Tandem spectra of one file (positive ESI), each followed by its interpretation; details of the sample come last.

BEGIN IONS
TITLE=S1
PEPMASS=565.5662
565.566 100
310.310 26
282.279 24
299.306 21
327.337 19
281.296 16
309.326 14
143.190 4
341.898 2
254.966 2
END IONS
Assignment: Likely N-[2-(hexadecanoylamino)ethyl]octadecanamide, CCCCCCCCCCCCCCCCCC(=O)NCCNC(=O)CCCCCCCCCCCCCCC or a close isomer (C36H72N2O2, [M+H]+). (p = 0.72). RT 1091 s. CE 21.
Chance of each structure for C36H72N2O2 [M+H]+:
  N-[2-(hexadecanoylamino)ethyl]octadecanamide, CCCCCCCCCCCCCCCCCC(=O)NCCNC(=O)CCCCCCCCCCCCCCC 0.72
  other 0.28
Annotated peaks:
  m/z 565.566 precursor
  m/z 327.337 C20H43N2O+
  m/z 310.310 C20H40NO+
  m/z 309.326 C20H41N2+
  m/z 299.306 C18H39N2O+
  m/z 282.279 C18H36NO+
  m/z 281.296 C18H37N2+

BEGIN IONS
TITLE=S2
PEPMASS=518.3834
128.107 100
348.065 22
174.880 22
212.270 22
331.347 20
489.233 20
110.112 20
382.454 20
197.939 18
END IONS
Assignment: Tentative composition C31H52NO5+. This scan alone may not settle the call. Some main peaks are unassigned, so the spectrum may be mixed. RT 1087 s. CE 21.

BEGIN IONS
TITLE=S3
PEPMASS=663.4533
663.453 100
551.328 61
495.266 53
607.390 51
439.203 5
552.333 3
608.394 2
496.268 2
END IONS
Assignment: Likely Tris(2,4-di-tert-butylphenyl)phosphate, CC(C)(C)c1ccc(OP(=O)(Oc2ccc(C(C)(C)C)cc2C(C)(C)C)Oc2ccc(C(C)(C)C)cc2C(C)(C)C)c(C(C)(C)C)c1 (C42H63O4P, [M+H]+). Likely class: Organic phosphoric acids and derivatives. (p = 0.81). RT 1087 s. CE 21.
Chance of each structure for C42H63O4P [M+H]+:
  Tris(2,4-di-tert-butylphenyl)phosphate, CC(C)(C)c1ccc(OP(=O)(Oc2ccc(C(C)(C)C)cc2C(C)(C)C)Oc2ccc(C(C)(C)C)cc2C(C)(C)C)c(C(C)(C)C)c1 0.81
  other 0.19
Annotated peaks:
  m/z 663.453 precursor
  m/z 607.390 C38H56O4P+ loss of C4H8
  m/z 551.328 C34H48O4P+
  m/z 495.266 C30H40O4P+
  m/z 439.203 C26H32O4P+

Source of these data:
Organism or sample type: Homo sapiens; human cytomegalovirus
Mass spectrometer: Thermo Orbitrap Exploris 240
Preparation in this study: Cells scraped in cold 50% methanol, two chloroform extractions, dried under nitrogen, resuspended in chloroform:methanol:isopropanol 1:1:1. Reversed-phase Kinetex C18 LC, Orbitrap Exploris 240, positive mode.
Treatment: HCMV infection with vehicle (water)
Material: cultured primary fibroblast cells
Time: 72 hours post infection
Method: positive mode, reversed phase C18
Strain: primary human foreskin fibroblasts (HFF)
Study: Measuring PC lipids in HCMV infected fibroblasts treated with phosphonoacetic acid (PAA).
